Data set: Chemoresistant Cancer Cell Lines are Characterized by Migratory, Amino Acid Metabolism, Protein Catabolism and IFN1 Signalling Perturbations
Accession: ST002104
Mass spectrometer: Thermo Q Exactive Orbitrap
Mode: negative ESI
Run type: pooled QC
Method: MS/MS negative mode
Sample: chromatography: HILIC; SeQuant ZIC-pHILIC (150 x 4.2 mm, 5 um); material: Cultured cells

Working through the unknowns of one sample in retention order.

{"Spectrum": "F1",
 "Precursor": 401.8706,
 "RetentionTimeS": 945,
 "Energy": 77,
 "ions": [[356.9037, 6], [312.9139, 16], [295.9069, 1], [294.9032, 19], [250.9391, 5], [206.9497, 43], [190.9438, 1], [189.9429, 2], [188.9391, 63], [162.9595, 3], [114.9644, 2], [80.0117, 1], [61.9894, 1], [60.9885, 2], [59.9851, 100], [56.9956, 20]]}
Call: Reads as inorganic or metal-containing ion.

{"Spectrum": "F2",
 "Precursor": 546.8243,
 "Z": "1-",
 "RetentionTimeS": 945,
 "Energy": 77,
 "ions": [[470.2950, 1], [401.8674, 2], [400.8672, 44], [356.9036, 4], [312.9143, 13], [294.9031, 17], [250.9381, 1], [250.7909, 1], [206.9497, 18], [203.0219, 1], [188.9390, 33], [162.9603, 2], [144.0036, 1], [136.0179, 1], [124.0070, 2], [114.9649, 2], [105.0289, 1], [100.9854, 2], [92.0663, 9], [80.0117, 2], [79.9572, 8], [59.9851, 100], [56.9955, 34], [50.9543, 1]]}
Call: Reads as inorganic or metal-containing ion.

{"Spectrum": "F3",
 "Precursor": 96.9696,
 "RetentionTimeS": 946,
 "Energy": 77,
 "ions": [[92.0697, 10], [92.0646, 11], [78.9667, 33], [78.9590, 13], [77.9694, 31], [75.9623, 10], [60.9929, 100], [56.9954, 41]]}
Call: CH2ClO3-; most likely CH3ClO3 as [M-H]-. No structure assigned. Some main peaks are unassigned, so the spectrum may be mixed.

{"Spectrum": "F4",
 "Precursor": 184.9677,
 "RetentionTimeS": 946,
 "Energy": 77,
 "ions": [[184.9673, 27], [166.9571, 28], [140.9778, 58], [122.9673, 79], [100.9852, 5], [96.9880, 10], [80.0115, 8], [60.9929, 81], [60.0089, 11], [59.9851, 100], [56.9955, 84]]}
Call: Mass differences fit H2O to 166.9571, CO2 to 140.9778. No formula scored well. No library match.

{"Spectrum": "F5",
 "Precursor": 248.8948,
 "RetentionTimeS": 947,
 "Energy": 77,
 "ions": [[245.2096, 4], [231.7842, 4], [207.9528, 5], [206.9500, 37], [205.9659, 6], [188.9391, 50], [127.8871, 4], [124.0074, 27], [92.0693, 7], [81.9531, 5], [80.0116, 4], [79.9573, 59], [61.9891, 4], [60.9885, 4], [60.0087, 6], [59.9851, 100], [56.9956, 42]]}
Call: Reads as inorganic or metal-containing ion.

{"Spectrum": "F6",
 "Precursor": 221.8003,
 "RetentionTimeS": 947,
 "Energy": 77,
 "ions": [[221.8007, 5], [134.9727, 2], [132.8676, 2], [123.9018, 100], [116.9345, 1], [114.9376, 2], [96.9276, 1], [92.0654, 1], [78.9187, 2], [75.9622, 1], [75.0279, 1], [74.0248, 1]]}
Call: Reads as inorganic or metal-containing ion.

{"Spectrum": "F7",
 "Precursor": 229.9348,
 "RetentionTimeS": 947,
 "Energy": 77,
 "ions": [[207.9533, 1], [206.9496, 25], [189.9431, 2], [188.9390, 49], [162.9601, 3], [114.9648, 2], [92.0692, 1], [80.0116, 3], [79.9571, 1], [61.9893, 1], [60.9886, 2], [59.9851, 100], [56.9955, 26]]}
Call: Reads as inorganic or metal-containing ion.

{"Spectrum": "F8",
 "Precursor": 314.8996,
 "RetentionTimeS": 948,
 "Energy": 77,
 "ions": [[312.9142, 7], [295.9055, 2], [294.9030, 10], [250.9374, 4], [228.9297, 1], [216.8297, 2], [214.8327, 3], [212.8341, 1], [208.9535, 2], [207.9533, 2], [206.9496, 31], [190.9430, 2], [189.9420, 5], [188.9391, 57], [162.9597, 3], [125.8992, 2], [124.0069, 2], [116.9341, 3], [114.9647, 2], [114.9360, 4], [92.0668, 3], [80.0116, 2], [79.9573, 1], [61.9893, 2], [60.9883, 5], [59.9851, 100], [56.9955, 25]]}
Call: Reads as inorganic or metal-containing ion.
